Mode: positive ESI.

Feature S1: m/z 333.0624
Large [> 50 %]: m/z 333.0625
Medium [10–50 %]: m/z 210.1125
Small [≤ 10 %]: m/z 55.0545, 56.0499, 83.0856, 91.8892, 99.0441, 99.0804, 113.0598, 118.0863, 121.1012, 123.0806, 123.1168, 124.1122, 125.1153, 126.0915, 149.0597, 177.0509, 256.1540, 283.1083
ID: Assigned ions: 149.0597 C9H9O2+, 126.0915 C7H12NO+, 99.0804 C6H11O+, 99.0441 C5H7O2+, 83.0856 C6H11+, 56.0499 C3H6N+. Best ion formula, uncertain: C12H14N4NaO4S+. Eluted at 203 s.

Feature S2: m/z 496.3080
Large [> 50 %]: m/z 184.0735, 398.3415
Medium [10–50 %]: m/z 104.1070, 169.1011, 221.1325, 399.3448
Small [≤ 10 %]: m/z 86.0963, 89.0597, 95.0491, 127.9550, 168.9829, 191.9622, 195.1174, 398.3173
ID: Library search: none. No confident formula. By mass alone: 169.1011 C13H13+, 104.1070 C5H14NO+, 89.0597 C4H9O2+. Eluted at 203 s.

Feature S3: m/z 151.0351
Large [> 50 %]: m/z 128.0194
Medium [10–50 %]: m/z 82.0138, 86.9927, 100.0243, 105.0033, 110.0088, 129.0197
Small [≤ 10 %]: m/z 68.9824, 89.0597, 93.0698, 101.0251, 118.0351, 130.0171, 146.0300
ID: Likely magnesium adduct ion: MgC5H7N2O2+. Confidence 0.79. Eluted at 203 s.

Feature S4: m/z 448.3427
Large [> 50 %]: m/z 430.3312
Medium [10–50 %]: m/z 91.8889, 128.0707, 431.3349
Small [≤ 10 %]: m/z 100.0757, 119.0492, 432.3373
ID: Composition C27H46NO4+; not identified further. Likely class: Steroids and steroid derivatives. A better scan would help confirm this. Confidence 0.96. Eluted at 204 s.

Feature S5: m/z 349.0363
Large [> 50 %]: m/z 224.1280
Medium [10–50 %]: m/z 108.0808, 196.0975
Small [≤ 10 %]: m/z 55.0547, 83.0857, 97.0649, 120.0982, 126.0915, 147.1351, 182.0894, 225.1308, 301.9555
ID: Composition C12H14KN4O4S+; not identified further. This ion alone may not settle the call. Much of the strong signal is not assigned to this ion. Eluted at 205 s.

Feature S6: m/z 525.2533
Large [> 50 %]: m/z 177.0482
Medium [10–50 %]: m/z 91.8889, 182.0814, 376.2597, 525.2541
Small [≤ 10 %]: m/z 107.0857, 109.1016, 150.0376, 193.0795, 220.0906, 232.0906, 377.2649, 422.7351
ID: Peaks explained: 182.0814 C9H12NO3+, 177.0482 C9H9N2S+, 109.1016 C8H13+, 107.0857 C8H11+. Best ion formula, uncertain: C28H37N4O4S+. Likely class: Diazinanes. Confidence 0.54. Eluted at 205 s.
Structure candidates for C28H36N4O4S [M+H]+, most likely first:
- O=C1C2C3CCC(C3O)C2C(=O)N1CC1C(O)CCCC1CN1CCN(c2nsc3ccccc23)CC1 (in silico) 5%
- O=C1C2C3CC(C(O)C3O)C2C(=O)N1CC1CCCCC1CN1CCN(c2nsc3ccccc23)CC1 (in silico) 3%
- O=C1C2C3CCC(C3O)C2(O)C(=O)N1CC1CCCCC1CN1CCN(c2nsc3ccccc23)CC1 (in silico) 3%
- none of these 89%

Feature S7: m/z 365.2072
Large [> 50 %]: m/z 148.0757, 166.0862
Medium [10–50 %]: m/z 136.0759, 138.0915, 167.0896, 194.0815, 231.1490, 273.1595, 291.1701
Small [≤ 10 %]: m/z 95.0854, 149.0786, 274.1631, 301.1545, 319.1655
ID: Best ion formula, uncertain: C19H29N2O5+. Confidence 0.75. Eluted at 205 s.

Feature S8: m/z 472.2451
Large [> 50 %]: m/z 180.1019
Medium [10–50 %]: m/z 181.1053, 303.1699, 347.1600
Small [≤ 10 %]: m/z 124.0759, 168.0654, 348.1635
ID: C25H34N3O6+; most likely C25H33N3O6 as [M+H]+. No structure assigned. A better scan would help confirm this. Confidence 0.70. Eluted at 206 s.

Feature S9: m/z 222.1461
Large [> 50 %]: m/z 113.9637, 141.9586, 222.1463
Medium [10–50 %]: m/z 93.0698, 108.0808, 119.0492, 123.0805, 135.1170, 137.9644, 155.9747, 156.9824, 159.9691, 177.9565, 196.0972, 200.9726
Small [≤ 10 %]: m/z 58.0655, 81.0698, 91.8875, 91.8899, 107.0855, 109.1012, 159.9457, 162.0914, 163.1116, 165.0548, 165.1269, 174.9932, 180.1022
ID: Likely inorganic or metal-containing ion. A better scan would help confirm this. Confidence 0.78. Eluted at 207 s.

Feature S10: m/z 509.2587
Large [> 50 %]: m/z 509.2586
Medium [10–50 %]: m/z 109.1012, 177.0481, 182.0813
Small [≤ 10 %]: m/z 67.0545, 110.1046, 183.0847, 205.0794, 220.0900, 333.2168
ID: Peaks explained: 220.0900 C11H14N3S+, 205.0794 C11H13N2S+, 182.0813 C9H12NO3+, 177.0481 C9H9N2S+, 109.1012 C8H13+, 67.0545 C5H7+. [M+H]+ of C28H36N4O3S; a weak lead is O=C1C2C3CC(O)C(C3)C2C(=O)N1CC1CCCCC1CN1CCN(c2nsc3ccccc23)CC1 or something close to it. Likely class: Diazinanes. Confidence 0.52. Eluted at 207 s.
Structure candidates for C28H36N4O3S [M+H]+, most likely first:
- O=C1C2C3CCC(C3O)C2C(=O)N1CC1CCCCC1CN1CCN(c2nsc3ccccc23)CC1 30%
- O=C1C2C3CC(O)C(C3)C2C(=O)N1CC1CCCCC1CN1CCN(c2nsc3ccccc23)CC1 18%
- none of these 52%

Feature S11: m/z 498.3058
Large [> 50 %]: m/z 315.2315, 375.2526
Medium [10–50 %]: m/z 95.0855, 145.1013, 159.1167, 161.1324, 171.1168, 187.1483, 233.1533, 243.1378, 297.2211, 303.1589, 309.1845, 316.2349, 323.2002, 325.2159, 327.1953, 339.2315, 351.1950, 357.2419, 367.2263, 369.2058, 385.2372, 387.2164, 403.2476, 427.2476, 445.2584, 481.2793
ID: C26H44NO8+; most likely C26H40O8 as [M+NH4]+. No structure assigned. Confidence 0.88. Eluted at 208 s.

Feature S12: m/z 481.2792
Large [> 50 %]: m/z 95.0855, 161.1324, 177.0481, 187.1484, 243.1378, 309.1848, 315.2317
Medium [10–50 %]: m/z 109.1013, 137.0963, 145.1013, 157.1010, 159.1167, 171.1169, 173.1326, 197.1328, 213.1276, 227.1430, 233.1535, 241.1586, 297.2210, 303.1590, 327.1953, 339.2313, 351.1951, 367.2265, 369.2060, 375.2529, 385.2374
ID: Fragments: 315.2317 C21H31O2+, 243.1378 C16H19O2+, 187.1484 C14H19+. Best ion formula, uncertain: C26H41O8+. Confidence 0.84. Eluted at 208 s.

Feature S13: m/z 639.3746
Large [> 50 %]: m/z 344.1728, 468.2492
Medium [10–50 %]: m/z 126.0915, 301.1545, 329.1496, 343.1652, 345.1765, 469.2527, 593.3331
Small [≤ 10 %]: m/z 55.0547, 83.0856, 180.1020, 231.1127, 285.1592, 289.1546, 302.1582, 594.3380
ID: Best ion formula, uncertain: C35H51N4O7+. Likely class: Tetrapyrroles and derivatives. Confidence 0.77. Eluted at 209 s.

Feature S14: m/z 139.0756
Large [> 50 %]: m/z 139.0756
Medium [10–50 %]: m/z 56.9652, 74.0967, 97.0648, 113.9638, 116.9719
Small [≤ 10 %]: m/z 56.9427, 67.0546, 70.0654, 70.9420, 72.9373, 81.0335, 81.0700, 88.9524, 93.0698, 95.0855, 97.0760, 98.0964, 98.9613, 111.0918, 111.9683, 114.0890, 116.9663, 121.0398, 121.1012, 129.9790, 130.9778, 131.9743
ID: Best ion formula, uncertain: C8H11O2+. The call may need more than this one scan. Eluted at 211 s.

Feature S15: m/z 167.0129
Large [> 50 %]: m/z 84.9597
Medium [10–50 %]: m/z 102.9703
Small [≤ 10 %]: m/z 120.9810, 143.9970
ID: Likely inorganic or metal-containing ion. Confidence 0.80. Eluted at 212 s.

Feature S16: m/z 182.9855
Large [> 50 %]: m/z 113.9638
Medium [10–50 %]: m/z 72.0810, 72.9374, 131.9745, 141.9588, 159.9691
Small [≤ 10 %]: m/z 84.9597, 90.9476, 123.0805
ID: Likely inorganic or metal-containing ion. Confidence 0.80. Eluted at 212 s.

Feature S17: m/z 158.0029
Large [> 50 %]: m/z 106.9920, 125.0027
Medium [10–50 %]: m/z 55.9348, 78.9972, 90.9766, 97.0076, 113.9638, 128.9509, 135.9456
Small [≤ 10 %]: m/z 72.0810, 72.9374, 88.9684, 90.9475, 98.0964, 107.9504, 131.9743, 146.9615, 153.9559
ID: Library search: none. No confident formula. Eluted at 213 s.

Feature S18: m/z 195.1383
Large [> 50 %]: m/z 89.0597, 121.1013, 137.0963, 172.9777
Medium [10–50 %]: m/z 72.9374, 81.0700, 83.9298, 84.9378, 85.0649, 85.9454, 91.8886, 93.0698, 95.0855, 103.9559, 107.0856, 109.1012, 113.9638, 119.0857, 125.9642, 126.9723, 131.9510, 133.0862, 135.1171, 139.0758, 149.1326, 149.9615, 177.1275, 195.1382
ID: C12H19O2+; most likely C12H18O2 as [M+H]+. No structure assigned. Confidence 0.82. Eluted at 215 s.

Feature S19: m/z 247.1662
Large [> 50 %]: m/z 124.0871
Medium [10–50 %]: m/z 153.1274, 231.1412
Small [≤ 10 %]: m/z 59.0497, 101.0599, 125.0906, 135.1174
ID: Best ion formula, uncertain: C12H19N6+. A better scan would help confirm this. Confidence 0.90. Eluted at 216 s.

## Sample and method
Source: Homo sapiens
Acquired on: Q Exactive
Sample: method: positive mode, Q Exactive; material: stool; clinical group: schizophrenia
Project: Schizophrenia and aging study
Accession: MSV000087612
